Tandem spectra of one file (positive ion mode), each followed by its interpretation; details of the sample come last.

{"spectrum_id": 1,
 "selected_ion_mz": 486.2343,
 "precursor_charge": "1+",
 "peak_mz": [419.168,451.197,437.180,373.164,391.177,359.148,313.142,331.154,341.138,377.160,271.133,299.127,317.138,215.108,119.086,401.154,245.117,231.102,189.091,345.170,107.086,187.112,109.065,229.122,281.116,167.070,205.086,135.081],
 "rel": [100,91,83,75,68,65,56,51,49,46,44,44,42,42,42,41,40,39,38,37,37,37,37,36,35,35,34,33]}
Likely formula C23H32O10 ([M+NH4]+, ion C23H36NO10+). Confidence 0.94. It comes off at 7.5 min.
Peaks: 107.086 C8H11+ | 109.065 C7H9O+ | 119.086 C9H11+ | 135.081 C9H11O+ | 167.070 C9H11O3+ | 187.112 C13H15O+ | 189.091 C12H13O2+ | 205.086 C12H13O3+ | 229.122 C15H17O2+ | 231.102 C14H15O3+ | 245.117 C15H17O3+ | 341.138 C20H21O5+ (loss of C3H15NO5) | 345.170 C20H25O5+ (loss of C3H11NO5) | 359.148 C20H23O6+ (loss of C3H13NO4) | 373.164 C21H25O6+ (loss of C2H11NO4) | 377.160 C20H25O7+ (loss of C3H11NO3) | 391.177 C21H27O7+ (loss of C2H9NO3) | 437.180 C22H29O9+ (loss of CH7NO) | 451.197 C23H31O9+ (loss of H2O + NH3)

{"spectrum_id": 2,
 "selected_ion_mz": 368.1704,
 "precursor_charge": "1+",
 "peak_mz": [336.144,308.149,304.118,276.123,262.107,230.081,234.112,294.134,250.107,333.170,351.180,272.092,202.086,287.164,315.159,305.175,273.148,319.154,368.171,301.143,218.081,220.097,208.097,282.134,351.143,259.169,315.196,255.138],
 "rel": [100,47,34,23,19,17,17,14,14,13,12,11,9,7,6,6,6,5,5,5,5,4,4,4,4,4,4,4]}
Likely formula C18H25NO7 ([M+H]+, ion C18H26NO7+). Confidence 0.87. It comes off at 7.5 min.
Peaks: 202.086 C12H12NO2+ (loss of C6H14O5) | 208.097 C11H14NO3+ (loss of C7H12O4) | 218.081 C12H12NO3+ (loss of C6H14O4) | 220.097 C12H14NO3+ (loss of C6H12O4) | 234.112 C13H16NO3+ (loss of C5H10O4) | 250.107 C13H16NO4+ (loss of C5H10O3) | 262.107 C14H16NO4+ (loss of C4H10O3) | 272.092 C15H14NO4+ (loss of C3H12O3) | 273.148 C17H21O3+ (loss of CH5NO4) | 276.123 C15H18NO4+ (loss of C3H8O3) | 282.134 C14H20NO5+ (loss of C4H6O2) | 294.134 C15H20NO5+ (loss of C3H6O2) | 304.118 C16H18NO5+ (loss of C2H8O2) | 308.149 C16H22NO5+ (loss of C2H4O2) | 336.144 C17H22NO6+ (loss of CH4O) | 351.143 C18H23O7+ (loss of NH3) | 368.171 C18H26NO7+ (precursor)

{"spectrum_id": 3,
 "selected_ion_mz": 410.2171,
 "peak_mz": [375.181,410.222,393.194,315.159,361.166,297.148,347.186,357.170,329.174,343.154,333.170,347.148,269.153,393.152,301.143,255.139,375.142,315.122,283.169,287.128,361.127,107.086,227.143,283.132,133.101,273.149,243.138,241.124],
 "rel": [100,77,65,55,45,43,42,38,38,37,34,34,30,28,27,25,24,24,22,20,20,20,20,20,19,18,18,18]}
Mass differences fit H2O + NH3 to 375.181. Small ions: 133.101 C10H13+, 107.086 C8H11+. It comes off at 7.5 min.

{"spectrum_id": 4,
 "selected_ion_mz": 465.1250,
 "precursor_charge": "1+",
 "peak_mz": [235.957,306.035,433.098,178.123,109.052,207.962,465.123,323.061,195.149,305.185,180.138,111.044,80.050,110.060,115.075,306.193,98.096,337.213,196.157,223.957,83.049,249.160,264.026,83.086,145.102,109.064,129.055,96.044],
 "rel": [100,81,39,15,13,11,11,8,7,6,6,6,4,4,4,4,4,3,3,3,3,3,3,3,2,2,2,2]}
Formula candidates: C22H26ClN2O5S+ (97% of fragment height). Mass differences fit CH4O to 433.098. Small ions: 111.044 C6H7O2+. It comes off at 7.6 min.

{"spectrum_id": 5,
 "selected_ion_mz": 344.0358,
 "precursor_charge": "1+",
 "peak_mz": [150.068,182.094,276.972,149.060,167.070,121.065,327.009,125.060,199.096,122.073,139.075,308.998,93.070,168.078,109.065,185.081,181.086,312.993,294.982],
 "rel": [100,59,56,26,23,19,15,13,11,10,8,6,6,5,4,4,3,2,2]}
Formula candidates: C14H15ClNO5S+ (100% of fragment height). Mass differences fit NH3 to 327.009. Small ions: 125.060 C7H9O2+, 121.065 C8H9O+, 93.070 C7H9+. It comes off at 7.6 min.

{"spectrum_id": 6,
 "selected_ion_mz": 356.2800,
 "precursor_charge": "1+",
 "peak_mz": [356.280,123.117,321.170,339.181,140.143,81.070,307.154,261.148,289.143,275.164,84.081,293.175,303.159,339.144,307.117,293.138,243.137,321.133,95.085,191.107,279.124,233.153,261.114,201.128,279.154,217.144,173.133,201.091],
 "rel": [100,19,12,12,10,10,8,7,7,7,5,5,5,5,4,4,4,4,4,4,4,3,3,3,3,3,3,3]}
Small ions: 140.143 C9H18N+, 123.117 C9H15+, 95.085 C7H11+, 84.081 C5H10N+, 81.070 C6H9+. Commonly read as 84.081 (lysine or pipecolate immonium), though other structures fit. It comes off at 7.6 min.

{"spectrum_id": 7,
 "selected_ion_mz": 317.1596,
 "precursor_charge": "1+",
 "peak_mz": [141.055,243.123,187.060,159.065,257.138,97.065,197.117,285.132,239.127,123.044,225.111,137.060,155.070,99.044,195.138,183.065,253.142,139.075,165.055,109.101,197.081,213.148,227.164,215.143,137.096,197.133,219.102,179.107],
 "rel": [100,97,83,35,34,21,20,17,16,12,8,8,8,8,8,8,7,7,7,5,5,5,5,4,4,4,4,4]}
Likely formula C15H24O7 ([M+H]+, ion C15H25O7+). Confidence 0.90. It comes off at 7.7 min.
Peaks: 97.065 C6H9O+ | 99.044 C5H7O2+ | 109.101 C8H13+ | 123.044 C7H7O2+ (loss of C8H18O5) | 137.060 C8H9O2+ (loss of C7H16O5) | 137.096 C9H13O+ (loss of C6H12O6) | 139.075 C8H11O2+ (loss of C7H14O5) | 141.055 C7H9O3+ (loss of C8H16O4) | 155.070 C8H11O3+ (loss of C7H14O4) | 159.065 C7H11O4+ (loss of C8H14O3) | 165.055 C9H9O3+ (loss of C6H16O4) | 183.065 C9H11O4+ (loss of C6H14O3) | 187.060 C8H11O5+ (loss of C7H14O2) | 195.138 C12H19O2+ (loss of C3H6O5) | 197.081 C10H13O4+ (loss of C5H12O3) | 197.117 C11H17O3+ (loss of C4H8O4) | 213.148 C12H21O3+ (loss of C3H4O4) | 225.111 C12H17O4+ (loss of C3H8O3) | 227.164 C13H23O3+ (loss of C2H2O4) | 239.127 C13H19O4+ (loss of C2H6O3) | 243.123 C12H19O5+ (loss of C3H6O2) | 257.138 C13H21O5+ (loss of C2H4O2) | 285.132 C14H21O6+ (loss of CH4O)

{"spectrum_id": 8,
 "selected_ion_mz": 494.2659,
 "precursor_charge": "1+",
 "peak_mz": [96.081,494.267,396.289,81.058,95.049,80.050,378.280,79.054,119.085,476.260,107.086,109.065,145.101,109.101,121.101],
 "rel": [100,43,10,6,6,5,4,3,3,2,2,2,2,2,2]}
Formula candidates: C28H36N3O5+ (89% of fragment height). Mass differences fit H3PO4 to 396.289. Small ions: 96.081 C6H10N+, 95.049 C6H7O+. It comes off at 7.7 min.

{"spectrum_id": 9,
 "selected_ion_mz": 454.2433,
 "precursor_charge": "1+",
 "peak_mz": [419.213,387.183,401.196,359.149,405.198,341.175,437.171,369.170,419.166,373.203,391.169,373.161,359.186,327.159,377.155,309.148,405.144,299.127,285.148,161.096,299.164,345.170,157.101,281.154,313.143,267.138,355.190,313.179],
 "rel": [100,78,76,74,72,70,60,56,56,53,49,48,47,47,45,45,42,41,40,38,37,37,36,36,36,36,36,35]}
Likely formula C23H32O8 ([M+NH4]+, ion C23H36NO8+). Confidence 0.95. It comes off at 7.7 min.
Peaks: 157.101 C12H13+ | 161.096 C11H13O+ | 309.148 C20H21O3+ (loss of C3H15NO5) | 313.179 C20H25O3+ (loss of C3H11NO5) | 327.159 C20H23O4+ (loss of C3H13NO4) | 341.175 C21H25O4+ (loss of C2H11NO4) | 345.170 C20H25O5+ (loss of C3H11NO3) | 355.190 C22H27O4+ (loss of CH9NO4) | 359.149 C20H23O6+ (loss of C3H13NO2) | 359.186 C21H27O5+ (loss of C2H9NO3) | 369.170 C22H25O5+ (loss of CH11NO3) | 401.196 C23H29O6+ (loss of 2 H2O + NH3)

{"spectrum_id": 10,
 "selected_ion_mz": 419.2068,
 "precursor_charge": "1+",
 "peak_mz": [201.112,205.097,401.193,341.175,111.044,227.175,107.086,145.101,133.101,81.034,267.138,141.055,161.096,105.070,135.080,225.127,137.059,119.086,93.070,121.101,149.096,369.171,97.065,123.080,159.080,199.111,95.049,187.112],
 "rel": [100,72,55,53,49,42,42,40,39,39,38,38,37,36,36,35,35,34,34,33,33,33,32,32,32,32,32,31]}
Tentative composition C23H31O7+. Confidence 0.81. It comes off at 7.8 min.
Peaks: 81.034 C5H5O+ | 93.070 C7H9+ | 95.049 C6H7O+ | 97.065 C6H9O+ | 105.070 C8H9+ | 107.086 C8H11+ | 111.044 C6H7O2+ | 119.086 C9H11+ | 121.101 C9H13+ | 123.080 C8H11O+ | 133.101 C10H13+ | 135.080 C9H11O+ | 137.059 C8H9O2+ | 141.055 C7H9O3+ | 145.101 C11H13+ | 149.096 C10H13O+ | 159.080 C11H11O+ | 161.096 C11H13O+ | 187.112 C13H15O+ | 199.111 C14H15O+ | 201.112 C10H17O4+ | 225.127 C16H17O+ (loss of C7H14O6) | 267.138 C18H19O2+ (loss of C5H12O5) | 341.175 C21H25O4+ (loss of C2H6O3) | 369.171 C22H25O5+ (loss of CH6O2)

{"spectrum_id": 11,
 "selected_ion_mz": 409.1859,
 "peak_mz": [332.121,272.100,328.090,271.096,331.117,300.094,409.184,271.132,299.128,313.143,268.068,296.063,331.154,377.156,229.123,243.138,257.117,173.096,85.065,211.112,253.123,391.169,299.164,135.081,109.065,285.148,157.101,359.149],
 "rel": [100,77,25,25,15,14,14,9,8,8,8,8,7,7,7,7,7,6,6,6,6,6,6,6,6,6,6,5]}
Composition C21H29O8+; not identified further. A better scan would help confirm this. Much of the strong signal is not assigned to this ion. It comes off at 7.8 min.

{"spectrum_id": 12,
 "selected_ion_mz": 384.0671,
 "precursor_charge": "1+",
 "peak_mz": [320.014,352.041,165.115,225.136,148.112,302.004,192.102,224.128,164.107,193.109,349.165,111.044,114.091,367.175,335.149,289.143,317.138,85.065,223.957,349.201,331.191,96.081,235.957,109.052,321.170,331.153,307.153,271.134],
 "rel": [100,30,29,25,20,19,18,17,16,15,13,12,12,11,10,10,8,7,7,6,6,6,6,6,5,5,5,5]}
Mass differences fit CH4O to 352.041. Small ions: 164.107 C10H14NO+, 148.112 C10H14N+, 114.091 C6H12NO+, 111.044 C6H7O2+, 96.081 C6H10N+, 85.065 C5H9O+. It comes off at 7.8 min.

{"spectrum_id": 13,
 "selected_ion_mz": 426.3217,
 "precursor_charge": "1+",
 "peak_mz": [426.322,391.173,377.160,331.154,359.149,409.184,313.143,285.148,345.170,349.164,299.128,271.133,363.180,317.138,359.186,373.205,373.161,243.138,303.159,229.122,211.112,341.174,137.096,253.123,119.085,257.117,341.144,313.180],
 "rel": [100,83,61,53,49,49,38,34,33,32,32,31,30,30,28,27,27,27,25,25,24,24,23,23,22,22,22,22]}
Composition C24H44NO5+; not identified further. A better scan would help confirm this. Much of the strong signal is not assigned to this ion. It comes off at 7.8 min.

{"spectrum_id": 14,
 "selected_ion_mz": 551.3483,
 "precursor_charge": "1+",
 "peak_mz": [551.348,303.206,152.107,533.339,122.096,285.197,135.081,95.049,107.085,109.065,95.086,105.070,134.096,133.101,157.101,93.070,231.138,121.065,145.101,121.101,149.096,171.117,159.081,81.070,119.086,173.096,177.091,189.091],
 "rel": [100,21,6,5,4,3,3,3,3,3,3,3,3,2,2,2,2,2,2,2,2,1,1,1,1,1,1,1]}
Likely formula C33H46N2O5 ([M+H]+, ion C33H47N2O5+). Confidence 0.74. It comes off at 7.8 min.
Peaks: 81.070 C6H9+ | 93.070 C7H9+ | 95.049 C6H7O+ | 95.086 C7H11+ | 105.070 C8H9+ | 107.085 C8H11+ | 109.065 C7H9O+ | 119.086 C9H11+ | 121.065 C8H9O+ | 121.101 C9H13+ | 122.096 C8H12N+ | 133.101 C10H13+ | 134.096 C9H12N+ | 135.081 C9H11O+ | 145.101 C11H13+ | 149.096 C10H13O+ | 152.107 C9H14NO+ | 157.101 C12H13+ | 159.081 C11H11O+ | 171.117 C13H15+ | 173.096 C12H13O+ | 177.091 C11H13O2+ | 189.091 C12H13O2+ | 231.138 C15H19O2+ | 285.197 C18H25N2O+ | 303.206 C18H27N2O2+ | 533.339 C33H45N2O4+ (loss of H2O) | 551.348 C33H47N2O5+ (precursor)

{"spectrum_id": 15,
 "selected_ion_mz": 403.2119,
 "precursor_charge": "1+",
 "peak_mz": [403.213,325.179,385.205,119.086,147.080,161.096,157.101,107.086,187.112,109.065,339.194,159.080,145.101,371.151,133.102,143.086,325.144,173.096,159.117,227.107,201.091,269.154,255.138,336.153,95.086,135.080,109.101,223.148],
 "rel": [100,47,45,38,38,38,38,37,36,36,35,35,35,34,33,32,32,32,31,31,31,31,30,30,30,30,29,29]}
Likely formula C23H30O6 ([M+H]+, ion C23H31O6+). Confidence 0.83. It comes off at 7.9 min.
Peaks: 95.086 C7H11+ | 107.086 C8H11+ | 109.065 C7H9O+ | 109.101 C8H13+ | 119.086 C9H11+ | 133.102 C10H13+ | 135.080 C9H11O+ | 143.086 C11H11+ | 145.101 C11H13+ | 147.080 C10H11O+ | 157.101 C12H13+ | 159.080 C11H11O+ | 159.117 C12H15+ | 161.096 C11H13O+ | 173.096 C12H13O+ | 187.112 C13H15O+ | 201.091 C13H13O2+ | 223.148 C17H19+ (loss of C6H12O6) | 227.107 C15H15O2+ (loss of C8H16O4) | 255.138 C17H19O2+ (loss of C6H12O4) | 269.154 C18H21O2+ (loss of C5H10O4) | 325.144 C20H21O4+ (loss of C3H10O2) | 325.179 C21H25O3+ (loss of C2H6O3) | 339.194 C22H27O3+ (loss of CH2O2 + H2O) | 403.213 C23H31O6+ (precursor)
Structure candidates for C23H30O6 [M+H]+, most likely first: 0.06 CC(C)OC1C2(C(C)C)OC2C2OC23C2(C)CCC4=C(COC4=O)C2CC2OC213 | 0.05 CC12CCC3C(CCC4(O)CC(=O)CCC34C=O)C1(O)CCC2C1=CC(=O)OC1 | 0.89 none of these

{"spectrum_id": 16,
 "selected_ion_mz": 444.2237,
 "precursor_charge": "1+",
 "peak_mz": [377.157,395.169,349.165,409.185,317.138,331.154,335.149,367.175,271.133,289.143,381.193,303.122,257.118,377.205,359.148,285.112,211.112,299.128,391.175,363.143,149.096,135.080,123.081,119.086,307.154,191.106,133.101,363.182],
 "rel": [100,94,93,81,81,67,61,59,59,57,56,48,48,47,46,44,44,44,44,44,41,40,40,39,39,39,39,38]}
Composition C21H34NO9+; not identified further. A better scan would help confirm this. Confidence 0.93. It comes off at 8.0 min.
Peaks: 119.086 C9H11+ | 123.081 C8H11O+ | 133.101 C10H13+ | 135.080 C9H11O+ | 149.096 C10H13O+ | 191.106 C12H15O2+ | 211.112 C15H15O+ | 299.128 C18H19O4+ (loss of C3H15NO5) | 307.154 C17H23O5+ (loss of C4H11NO4) | 317.138 C18H21O5+ (loss of C3H13NO4) | 331.154 C19H23O5+ (loss of C2H11NO4) | 335.149 C18H23O6+ (loss of C3H11NO3) | 349.165 C19H25O6+ (loss of C2H9NO3) | 359.148 C20H23O6+ (loss of CH11NO3) | 363.143 C19H23O7+ (loss of C2H11NO2) | 363.182 C20H27O6+ (loss of CH7NO3) | 367.175 C19H27O7+ (loss of C2H7NO2) | 381.193 C20H29O7+ (loss of CH5NO2) | 391.175 C21H27O7+ (loss of 2 H2O + NH3) | 395.169 C20H27O8+ (loss of CH7NO) | 409.185 C21H29O8+ (loss of H2O + NH3)

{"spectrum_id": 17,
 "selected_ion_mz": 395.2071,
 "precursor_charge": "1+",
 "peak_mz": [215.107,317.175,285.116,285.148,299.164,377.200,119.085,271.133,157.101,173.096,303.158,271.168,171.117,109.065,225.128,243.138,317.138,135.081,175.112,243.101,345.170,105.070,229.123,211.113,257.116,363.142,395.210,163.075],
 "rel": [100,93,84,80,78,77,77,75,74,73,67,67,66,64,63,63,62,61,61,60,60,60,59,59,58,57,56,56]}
Likely formula C21H30O7 ([M+H]+, ion C21H31O7+). Confidence 0.83. It comes off at 8.0 min.
Peaks: 105.070 C8H9+ | 109.065 C7H9O+ | 119.085 C9H11+ | 135.081 C9H11O+ | 157.101 C12H13+ | 163.075 C10H11O2+ | 171.117 C13H15+ | 173.096 C12H13O+ | 175.112 C12H15O+ | 211.113 C15H15O+ (loss of C6H16O6) | 215.107 C14H15O2+ (loss of C7H16O5) | 229.123 C15H17O2+ (loss of C6H14O5) | 243.138 C16H19O2+ (loss of C5H12O5) | 285.148 C18H21O3+ (loss of C3H10O4) | 299.164 C19H23O3+ (loss of C2H8O4) | 303.158 C18H23O4+ (loss of C3H8O3) | 317.138 C18H21O5+ (loss of C3H10O2) | 317.175 C19H25O4+ (loss of C2H6O3) | 345.170 C20H25O5+ (loss of CH6O2) | 395.210 C21H31O7+ (precursor)

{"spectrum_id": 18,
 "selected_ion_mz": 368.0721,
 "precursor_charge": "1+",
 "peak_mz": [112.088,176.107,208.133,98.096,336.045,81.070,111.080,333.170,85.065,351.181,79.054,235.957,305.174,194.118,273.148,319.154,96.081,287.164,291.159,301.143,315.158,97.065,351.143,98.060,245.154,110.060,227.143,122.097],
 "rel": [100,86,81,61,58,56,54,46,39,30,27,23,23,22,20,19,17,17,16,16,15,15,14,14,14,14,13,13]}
Mass differences fit CH4O to 336.045. Small ions: 122.097 C8H12N+, 111.080 C7H11O+, 110.060 C6H8NO+, 98.096 C6H12N+, 98.060 C5H8NO+, 96.081 C6H10N+, 85.065 C5H9O+, 81.070 C6H9+, 79.054 C6H7+. It comes off at 8.0 min.

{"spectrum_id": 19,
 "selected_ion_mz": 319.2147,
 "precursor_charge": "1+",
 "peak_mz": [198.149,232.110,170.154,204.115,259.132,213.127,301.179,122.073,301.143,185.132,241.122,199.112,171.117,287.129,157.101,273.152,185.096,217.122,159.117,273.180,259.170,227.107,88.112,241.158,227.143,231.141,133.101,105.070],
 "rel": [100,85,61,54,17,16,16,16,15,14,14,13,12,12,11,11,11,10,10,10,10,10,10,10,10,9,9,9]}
Small ions: 171.117 C13H15+, 159.117 C12H15+, 157.101 C12H13+, 133.101 C10H13+, 105.070 C8H9+, 88.112 C5H14N+. It comes off at 8.1 min.

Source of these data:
Source given for the study: environmental samples
Mass spectrometer: Q Exactive
Study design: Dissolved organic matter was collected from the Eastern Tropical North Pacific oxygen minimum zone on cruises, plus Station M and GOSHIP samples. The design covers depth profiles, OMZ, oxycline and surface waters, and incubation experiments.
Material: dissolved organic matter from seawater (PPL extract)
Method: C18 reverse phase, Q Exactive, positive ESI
Extract: solid phase extraction (PPL), methanol
Project: Lab ETNP 2017 and 2018
Tags: DOM, marine metabolomes
MassIVE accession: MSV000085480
